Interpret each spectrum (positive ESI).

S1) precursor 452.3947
(89.060,100);
(90.063,3);
(133.086,67);
(134.089,4);
(151.096,5) = C6H15O4+;
(177.112,8);
(195.123,4) = C8H19O5+;
(239.149,21) = C10H23O6+
Likely CCCCCCCCCCCCCCOCCOCCOCCOCCOCCO or a close isomer (C24H50O6, [M+NH4]+). Class: Organooxygen compounds. tR 7.1 min.
Possible structures for C24H50O6 [M+NH4]+ (probability): CCCCCCCCCCCCCCOCCOCCOCCOCCOCCO, p=0.74; none of these, p=0.26

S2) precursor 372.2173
(299.129,12) = C18H19O4+;
(299.163,3);
(309.149,4);
(312.136,3);
(327.159,100) = C20H23O4+;
(328.163,11)
Best ion formula, uncertain: C22H30NO4+. tR 6.7 min.

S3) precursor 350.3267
(57.070,3);
(71.086,2);
(89.060,100);
(90.063,7);
(95.086,2);
(107.071,3);
(133.086,20);
(151.097,71) = C6H15O4+;
(152.101,8)
Tentatively 2-[2-(2-tridecoxyethoxy)ethoxy]ethanol, CCCCCCCCCCCCCOCCOCCOCCO or a related isomer (C19H40O4, [M+NH4]+). Class: Organooxygen compounds. tR 6.8 min.
Possible structures for C19H40O4 [M+NH4]+ (probability): 2-[2-(2-tridecoxyethoxy)ethoxy]ethanol, CCCCCCCCCCCCCOCCOCCOCCO, p=0.50; 2-[2-(2-tridecan-2-yloxyethoxy)ethoxy]ethanol, CCCCCCCCCCCC(C)OCCOCCOCCO, p=0.09; none of these, p=0.41

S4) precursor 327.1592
(69.034,2) = C4H5O+;
(107.967,9);
(109.101,2) = C8H13+;
(123.042,4);
(137.058,5);
(161.059,4) = C10H9O2+;
(197.078,3);
(255.121,4);
(266.095,2);
(267.101,4) = C17H15O3+;
(268.104,2);
(269.118,3) = C17H17O3+;
(271.134,2) = C17H19O3+;
(281.154,5) = C19H21O2+;
(284.142,4) = C18H20O3+•;
(285.110,3);
(285.143,3);
(286.122,3);
(299.128,40) = C18H19O4+;
(299.164,8) = C19H23O3+;
(300.132,14);
(300.166,3);
(309.148,11);
(310.150,5);
(312.136,10) = C19H20O4+•;
(313.139,5);
(327.159,100) = precursor
Likely formula C20H22O4 ([M+H]+, ion C20H23O4+). A better scan would help confirm this. tR 6.8 min.
Possible structures for C20H22O4 [M+H]+ (probability): Uncinatone, CC1=C(C)C2=CC(=O)c3c(O)c4c(c(O)c3C2(C)CC1)OC(C)C4, p=0.27; garveatin B, CCc1c(C)cc2cc3c(c(O)c2c1O)C(=O)C(C)=C(O)C3(C)C, p=0.13; CC1=C(C)C2=CC(=O)c3c(O)c4c(c(O)c3C2(C)CC1)OCC4C, p=0.03; none of these, p=0.57

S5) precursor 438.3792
(89.060,100);
(90.063,30);
(133.086,68);
(134.090,28);
(135.091,7);
(151.097,6) = C6H15O4+;
(177.113,4);
(178.117,4);
(195.123,4);
(239.150,10) = C10H23O6+;
(240.152,7);
(241.156,4);
(289.289,3)
Likely formula C23H48O6 ([M+NH4]+, ion C23H52NO6+). Class: Organooxygen compounds. tR 6.7 min.
Possible structures for C23H48O6 [M+NH4]+ (probability): 2-[2-[2-[2-(2-tridecoxyethoxy)ethoxy]ethoxy]ethoxy]ethanol, CCCCCCCCCCCCCOCCOCCOCCOCCOCCO, p=0.10; CCCCCCCCCCCC(C)OCCOCCOCCOCCOCCO (in silico), p=0.07; none of these, p=0.83

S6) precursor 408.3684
(57.070,3);
(71.086,4);
(85.101,2);
(89.060,100);
(90.063,3);
(97.065,5) = C6H9O+;
(99.044,3);
(107.070,9) = C4H11O3+;
(107.967,2);
(133.086,56);
(134.090,3);
(151.097,8) = C6H15O4+;
(177.113,10);
(195.123,49) = C8H19O5+;
(196.128,2)
Tentatively 2-[2-[2-(2-tetradecoxyethoxy)ethoxy]ethoxy]ethanol, CCCCCCCCCCCCCCOCCOCCOCCOCCO or a related isomer (C22H46O5, [M+NH4]+). Class: Organooxygen compounds. tR 7.1 min.
Possible structures for C22H46O5 [M+NH4]+ (probability): 2-[2-[2-(2-tetradecoxyethoxy)ethoxy]ethoxy]ethanol, CCCCCCCCCCCCCCOCCOCCOCCOCCO, p=0.64; none of these, p=0.36

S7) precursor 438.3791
(71.086,3);
(85.102,2);
(87.044,3);
(89.060,100);
(90.063,2);
(133.086,71);
(151.097,6) = C6H15O4+;
(177.113,7);
(195.123,3);
(239.149,19) = C10H23O6+
Likely formula C23H48O6 ([M+NH4]+, ion C23H52NO6+). tR 6.8 min.
Possible structures for C23H48O6 [M+NH4]+ (probability): 2-[2-[2-[2-(2-tridecoxyethoxy)ethoxy]ethoxy]ethoxy]ethanol, CCCCCCCCCCCCCOCCOCCOCCOCCOCCO, p=0.13; CCCCCCCCCCCC(C)OCCOCCOCCOCCOCCO (in silico), p=0.08; CCCCCCCC(CCCCC)OCCOCCOCCOCCOCCO, p=0.03; none of these, p=0.76

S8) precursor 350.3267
(57.070,2);
(71.086,5) = C5H11+;
(85.101,2);
(89.060,100);
(90.063,2);
(95.085,2);
(97.065,3);
(107.071,5) = C4H11O3+;
(109.101,5) = C8H13+;
(123.081,2);
(133.086,17);
(151.097,83) = C6H15O4+;
(152.100,3)
Tentatively 2-[2-(2-tridecoxyethoxy)ethoxy]ethanol, CCCCCCCCCCCCCOCCOCCOCCO or a related isomer (C19H40O4, [M+NH4]+). Class: Organooxygen compounds. tR 6.7 min.
Possible structures for C19H40O4 [M+NH4]+ (probability): 2-[2-(2-tridecoxyethoxy)ethoxy]ethanol, CCCCCCCCCCCCCOCCOCCOCCO, p=0.50; 2-[2-(2-tridecan-2-yloxyethoxy)ethoxy]ethanol, CCCCCCCCCCCC(C)OCCOCCOCCO, p=0.09; none of these, p=0.41

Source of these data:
Source: Homo sapiens
Acquired on: Q Exactive
Study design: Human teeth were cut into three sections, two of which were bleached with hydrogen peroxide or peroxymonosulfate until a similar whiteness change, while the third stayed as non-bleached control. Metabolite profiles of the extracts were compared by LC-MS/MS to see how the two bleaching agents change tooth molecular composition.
Treatment: peroxymonosulfate bleaching
Material: tooth crown (enamel and dentin)
Method: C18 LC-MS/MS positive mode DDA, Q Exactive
Study: phase 3 300 human teeth samples
Keywords: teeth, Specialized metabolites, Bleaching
